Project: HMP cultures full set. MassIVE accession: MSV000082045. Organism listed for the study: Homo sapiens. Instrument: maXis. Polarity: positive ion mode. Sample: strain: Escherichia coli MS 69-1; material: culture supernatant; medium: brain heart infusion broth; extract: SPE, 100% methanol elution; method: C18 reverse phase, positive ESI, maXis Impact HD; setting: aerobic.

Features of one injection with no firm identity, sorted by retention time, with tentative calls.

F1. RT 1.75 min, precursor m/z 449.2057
104.0519, 94.5 [C4H10NS+]
112.0728, 19.9
116.0701, 52.3 [C5H10NO2+]
130.0847, 41.8
175.1031, 18.0
185.0936, 48.4 [C11H11N3+•]
203.1038, 100.0 [C11H13N3O+•]
247.1108, 93.4 [C10H19N2O3S+]
316.1333, 59.8
387.1854, 16.0 [C16H27N4O7+ (loss of C2H6S)]
Interpretation: C18H33N4O7S+; most likely C18H32N4O7S as [M+H]+. No structure assigned.
Ranked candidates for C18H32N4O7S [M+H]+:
CSCCC(NC(=O)C(NC(=O)C(N)C(C)O)C(C)O)C(=O)N1CCCC1C(=O)O 38%
other 62%

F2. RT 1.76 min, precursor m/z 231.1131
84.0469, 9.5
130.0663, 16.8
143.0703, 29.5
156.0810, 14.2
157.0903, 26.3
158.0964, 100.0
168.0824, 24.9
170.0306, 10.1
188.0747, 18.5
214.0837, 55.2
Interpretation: Ion formula C13H15N2O2+; adduct and structure open. A better scan would help confirm this.

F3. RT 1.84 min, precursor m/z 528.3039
183.1477, 51.1 [C10H19N2O+]
211.1457, 26.5
217.1177, 100.0 [C9H17N2O4+]
222.1348, 24.7 [C10H16N5O+]
268.1751, 21.5
312.1901, 44.3 [C15H26N3O4+]
318.1644, 32.9 [C13H24N3O6+]
392.2162, 19.2 [C20H30N3O5+]
438.2700, 28.8 [C21H36N5O5+ (loss of C3H6O3)]
528.3029, 51.1 [C24H42N5O8+ precursor]
Interpretation: C24H42N5O8+; most likely C24H41N5O8 as [M+H]+. No structure assigned. A better scan would help confirm this.

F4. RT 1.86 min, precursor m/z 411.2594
116.0715, 10.0
145.0010, 6.4
169.0252, 6.8 [C6H5N2O4+]
197.1285, 8.6 [C10H17N2O2+]
213.1227, 100.0 [C10H17N2O3+]
214.1245, 9.8
253.9632, 7.2
264.1014, 7.0
408.6726, 6.6
409.1721, 10.2
Interpretation: Best ion formula, uncertain: C20H35N4O5+.
Ranked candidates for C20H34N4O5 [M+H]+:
CC(C)C(N)C(=O)NC(C(=O)N1CCCC1C(=O)N1CCCC1C(=O)O)C(C)C 18%
other 82%

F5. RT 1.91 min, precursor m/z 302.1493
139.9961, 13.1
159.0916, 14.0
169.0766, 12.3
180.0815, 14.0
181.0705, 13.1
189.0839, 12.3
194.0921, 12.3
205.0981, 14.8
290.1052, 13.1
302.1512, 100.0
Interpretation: Ion formula C16H20N3O3+; adduct and structure open. A better scan would help confirm this.

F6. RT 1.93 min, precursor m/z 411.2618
116.0693, 24.3
143.1268, 13.4
185.0464, 10.9
213.1243, 100.0 [C10H17N2O3+]
214.0795, 10.6
241.0801, 10.2 [C10H13N2O5+]
289.1153, 9.9
345.0825, 13.7
352.8915, 12.0
359.2509, 12.7
Interpretation: Tentatively CC(C)C(N)C(=O)NC(C(=O)N1CCCC1C(=O)N1CCCC1C(=O)O)C(C)C or a related isomer (C20H34N4O5, [M+H]+). A better scan would help confirm this.
Ranked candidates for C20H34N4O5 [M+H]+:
CC(C)C(N)C(=O)NC(C(=O)N1CCCC1C(=O)N1CCCC1C(=O)O)C(C)C 56%
other 44%

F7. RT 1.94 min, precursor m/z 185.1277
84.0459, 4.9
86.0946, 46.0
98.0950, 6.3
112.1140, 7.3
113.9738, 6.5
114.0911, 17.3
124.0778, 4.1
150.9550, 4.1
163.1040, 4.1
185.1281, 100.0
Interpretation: Best ion formula, uncertain: C9H17N2O2+.

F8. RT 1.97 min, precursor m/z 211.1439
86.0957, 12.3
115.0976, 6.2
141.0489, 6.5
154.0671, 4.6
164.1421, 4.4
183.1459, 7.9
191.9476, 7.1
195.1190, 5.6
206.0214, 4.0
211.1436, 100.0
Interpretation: C11H19N2O2+; most likely C11H18N2O2 as [M+H]+. No structure assigned.

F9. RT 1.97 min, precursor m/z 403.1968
125.0716, 48.1 [C6H9N2O+]
130.0636, 17.9 [C9H8N+]
159.0897, 42.6
223.0548, 17.4
256.1436, 100.0 [C15H18N3O+]
284.1417, 77.0 [C18H20O3+•]
288.1347, 29.8
289.1177, 38.3 [C15H17N2O4+]
306.1471, 48.9
403.1973, 49.8 [C20H27N4O5+ precursor]
Interpretation: C20H27N4O5+; most likely C20H26N4O5 as [M+H]+. No structure assigned. Likely class: Carboxylic acids and derivatives.
Ranked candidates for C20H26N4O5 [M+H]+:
CC(O)C(NC(=O)C(Cc1c[nH]c2ccccc12)NC(=O)C1CCCN1)C(=O)O 45%
CC(O)C(NC(=O)C1CCCN1C(=O)C(N)Cc1c[nH]c2ccccc12)C(=O)O 12%
CCOC(=O)CNC(=O)C(Cc1c[nH]c2ccccc12)NC(=O)C(C)NC(C)=O 3%
other 40%

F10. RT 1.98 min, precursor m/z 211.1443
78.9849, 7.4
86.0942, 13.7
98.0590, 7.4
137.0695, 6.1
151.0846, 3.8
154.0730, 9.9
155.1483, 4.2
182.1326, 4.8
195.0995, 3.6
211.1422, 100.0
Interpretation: Best ion formula, uncertain: C11H19N2O2+.

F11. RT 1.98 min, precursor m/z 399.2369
84.0427, 4.8
86.0965, 6.3 [C5H12N+]
112.0855, 4.8 [C5H10N3+]
116.0703, 6.4 [C5H10NO2+]
140.0811, 2.8 [C6H10N3O+]
158.0913, 3.6 [C6H12N3O2+]
227.1024, 9.3 [C10H15N2O4+]
251.1182, 4.2
286.1512, 21.6 [C11H20N5O4+]
399.2369, 100.0 [C17H31N6O5+ precursor]
Interpretation: Best ion formula, uncertain: C17H31N6O5+. A better scan would help confirm this.

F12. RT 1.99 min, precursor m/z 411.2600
110.0703, 7.1 [C5H8N3+]
132.1067, 8.5
186.1297, 10.1
213.1242, 100.0 [C10H17N2O3+]
214.1254, 15.3
272.0078, 9.9
281.1500, 7.4 [C14H21N2O4+]
330.1572, 8.8
352.2071, 8.8
393.1515, 11.0
Interpretation: Best ion formula, uncertain: C20H35N4O5+.
Ranked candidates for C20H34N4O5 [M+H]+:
CC(C)C(N)C(=O)NC(C(=O)N1CCCC1C(=O)N1CCCC1C(=O)O)C(C)C 20%
other 80%

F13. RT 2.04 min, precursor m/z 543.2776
115.0847, 15.5
143.1181, 6.1 [C7H15N2O+]
200.1105, 6.1
226.1178, 14.4 [C10H16N3O3+]
258.1086, 6.9 [C10H16N3O5+]
259.0945, 11.6
373.1756, 100.0 [C20H25N2O5+]
374.1667, 10.3 [C14H24N5O7+]
498.4924, 14.8
543.2764, 6.5 [C23H39N6O9+ precursor]
Interpretation: C23H39N6O9+; most likely C23H38N6O9 as [M+H]+. No structure assigned. A better scan would help confirm this.

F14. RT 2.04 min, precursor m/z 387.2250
136.0744, 21.1 [C8H10NO+]
155.0845, 23.2 [C12H11+]
227.1405, 22.8 [C14H17N3+•]
229.1559, 100.0 [C14H19N3+•]
256.1297, 21.9
258.1058, 21.5 [C10H16N3O5+]
286.1788, 32.9
287.1795, 17.1
341.2226, 21.5
385.4594, 18.0
Interpretation: C17H31N4O6+; most likely C17H30N4O6 as [M+H]+. No structure assigned. A better scan would help confirm this.
Ranked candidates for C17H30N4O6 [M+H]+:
CCC(C)C(NC(=O)C1CCCN1C(=O)CNC(=O)C(N)C(C)O)C(=O)O (in silico) 7%
CC(C)CC(NC(=O)C1CCCN1C(=O)CNC(=O)C(N)C(C)O)C(=O)O (in silico) 6%
other 87%

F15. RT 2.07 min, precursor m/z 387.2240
86.0949, 12.6 [C5H12N+]
136.0790, 10.2
197.1272, 7.3 [C10H17N2O2+]
229.1543, 100.0 [C11H21N2O3+]
230.1607, 8.6
283.1372, 7.6 [C12H19N4O4+]
286.1744, 11.9 [C13H24N3O4+]
369.2155, 7.4
385.2327, 8.1
387.2277, 18.4
Interpretation: C17H31N4O6+; most likely C17H30N4O6 as [M+H]+. No structure assigned.
